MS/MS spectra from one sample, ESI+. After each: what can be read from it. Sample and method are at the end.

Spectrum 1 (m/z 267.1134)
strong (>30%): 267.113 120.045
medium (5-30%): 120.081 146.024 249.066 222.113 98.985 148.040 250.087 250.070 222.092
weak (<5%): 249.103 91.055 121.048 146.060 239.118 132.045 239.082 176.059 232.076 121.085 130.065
Low-mass fragments fit 120.081 C8H10N+. No confident formula. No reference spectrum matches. Observed at 1895 s.

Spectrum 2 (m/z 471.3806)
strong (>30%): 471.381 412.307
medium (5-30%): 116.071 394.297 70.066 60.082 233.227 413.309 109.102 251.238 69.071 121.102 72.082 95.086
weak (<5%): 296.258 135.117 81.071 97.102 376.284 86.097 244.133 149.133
Low-mass fragments fit 149.133 C11H17+, 135.117 C10H15+, 121.102 C9H13+, 116.071 C5H10NO2+, 109.102 C8H13+, 97.102 C7H13+, 95.086 C7H11+. No confident formula. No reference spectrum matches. Observed at 1896 s.

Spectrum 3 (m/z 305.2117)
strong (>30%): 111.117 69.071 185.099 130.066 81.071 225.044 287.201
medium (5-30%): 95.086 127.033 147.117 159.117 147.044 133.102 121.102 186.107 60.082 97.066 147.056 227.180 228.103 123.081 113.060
Low-mass fragments fit 159.117 C12H15+, 147.117 C11H15+, 133.102 C10H13+, 123.081 C8H11O+, 121.102 C9H13+, 113.060 C6H9O2+, 111.117 C8H15+, 95.086 C7H11+. No confident formula. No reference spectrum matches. Observed at 1900 s.

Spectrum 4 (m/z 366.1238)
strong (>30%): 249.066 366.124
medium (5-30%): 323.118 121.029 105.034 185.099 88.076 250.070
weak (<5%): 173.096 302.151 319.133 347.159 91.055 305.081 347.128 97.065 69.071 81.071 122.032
No confident formula. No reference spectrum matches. Observed at 1900 s.

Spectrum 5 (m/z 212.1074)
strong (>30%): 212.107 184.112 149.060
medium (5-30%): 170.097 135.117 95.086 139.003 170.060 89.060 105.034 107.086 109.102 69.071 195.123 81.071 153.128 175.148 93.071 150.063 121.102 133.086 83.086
Low-mass fragments fit 170.097 C12H12N+, 135.117 C10H15+, 133.086 C6H13O3+, 93.071 C7H9+. No confident formula. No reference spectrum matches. Observed at 1901 s.

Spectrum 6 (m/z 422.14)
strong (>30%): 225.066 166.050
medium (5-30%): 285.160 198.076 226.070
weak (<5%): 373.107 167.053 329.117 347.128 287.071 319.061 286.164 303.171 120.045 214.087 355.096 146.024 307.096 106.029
No confident formula. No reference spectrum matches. Observed at 1904 s.

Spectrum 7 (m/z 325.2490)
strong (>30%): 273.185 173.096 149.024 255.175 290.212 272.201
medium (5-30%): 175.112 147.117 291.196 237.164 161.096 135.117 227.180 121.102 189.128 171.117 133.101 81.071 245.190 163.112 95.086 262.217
Low-mass fragments fit 163.112 C11H15O+, 147.117 C11H15+, 135.117 C10H15+, 133.101 C10H13+, 121.102 C9H13+, 95.086 C7H11+. No confident formula. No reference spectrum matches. Observed at 1907 s.

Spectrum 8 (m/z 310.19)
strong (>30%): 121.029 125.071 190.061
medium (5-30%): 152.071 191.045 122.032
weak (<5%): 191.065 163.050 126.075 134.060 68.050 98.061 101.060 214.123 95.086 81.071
Low-mass fragments fit 125.071 C6H9N2O+. No confident formula. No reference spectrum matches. Observed at 1909 s.

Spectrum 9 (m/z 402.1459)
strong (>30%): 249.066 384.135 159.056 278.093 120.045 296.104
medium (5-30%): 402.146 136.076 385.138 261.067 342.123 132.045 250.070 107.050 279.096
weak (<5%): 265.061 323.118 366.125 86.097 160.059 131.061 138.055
Low-mass fragments fit 136.076 C8H10NO+, 107.050 C7H7O+. No confident formula. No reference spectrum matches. Observed at 1910 s.

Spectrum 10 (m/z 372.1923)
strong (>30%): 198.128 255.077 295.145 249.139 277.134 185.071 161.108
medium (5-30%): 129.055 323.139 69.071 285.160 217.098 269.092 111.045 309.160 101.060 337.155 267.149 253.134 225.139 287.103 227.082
Low-mass fragments fit 161.108 C10H13N2+, 129.055 C6H9O3+, 111.045 C6H7O2+, 101.060 C5H9O2+. No confident formula. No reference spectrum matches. Observed at 1917 s.

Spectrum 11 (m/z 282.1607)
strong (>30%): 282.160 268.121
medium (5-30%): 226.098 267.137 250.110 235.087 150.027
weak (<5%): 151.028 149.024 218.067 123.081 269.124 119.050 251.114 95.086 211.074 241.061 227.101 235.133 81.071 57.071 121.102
Low-mass fragments fit 123.081 C8H11O+, 121.102 C9H13+, 95.086 C7H11+. No confident formula. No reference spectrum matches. Observed at 1921 s.

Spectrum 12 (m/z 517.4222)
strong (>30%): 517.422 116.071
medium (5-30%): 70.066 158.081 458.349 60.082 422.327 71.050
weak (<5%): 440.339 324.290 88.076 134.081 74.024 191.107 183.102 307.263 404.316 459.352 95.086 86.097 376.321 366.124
Low-mass fragments fit 158.081 C7H12NO3+, 134.081 C5H12NO3+, 116.071 C5H10NO2+. No confident formula. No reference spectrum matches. Observed at 1931 s.

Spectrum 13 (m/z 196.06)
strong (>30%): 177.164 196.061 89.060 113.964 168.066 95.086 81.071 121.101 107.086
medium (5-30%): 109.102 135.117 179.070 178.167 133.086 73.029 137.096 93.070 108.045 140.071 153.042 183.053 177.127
Low-mass fragments fit 168.066 C8H10NO3+, 140.071 C7H10NO2+, 133.086 C6H13O3+, 108.045 C6H6NO+, 93.070 C7H9+, 89.060 C4H9O2+. No confident formula. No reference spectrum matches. Observed at 1932 s.

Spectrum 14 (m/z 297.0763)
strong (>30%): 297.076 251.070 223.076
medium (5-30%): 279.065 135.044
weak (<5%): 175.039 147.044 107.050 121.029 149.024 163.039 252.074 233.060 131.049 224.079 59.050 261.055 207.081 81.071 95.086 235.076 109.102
Low-mass fragments fit 107.050 C7H7O+. No confident formula. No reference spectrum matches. Observed at 1934 s.

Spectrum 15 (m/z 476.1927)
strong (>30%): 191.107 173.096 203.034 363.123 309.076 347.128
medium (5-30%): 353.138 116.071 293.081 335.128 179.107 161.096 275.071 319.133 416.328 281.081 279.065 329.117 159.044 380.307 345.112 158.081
Low-mass fragments fit 158.081 C7H12NO3+, 116.071 C5H10NO2+. No confident formula. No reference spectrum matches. Observed at 1940 s.

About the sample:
Organism or sample type: Aspergillus terreus
Acquired on: Q Exactive
Study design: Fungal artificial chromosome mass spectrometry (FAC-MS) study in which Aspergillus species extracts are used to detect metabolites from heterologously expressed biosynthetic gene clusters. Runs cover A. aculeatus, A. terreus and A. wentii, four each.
Data set: FAC-MS A terreus
Repository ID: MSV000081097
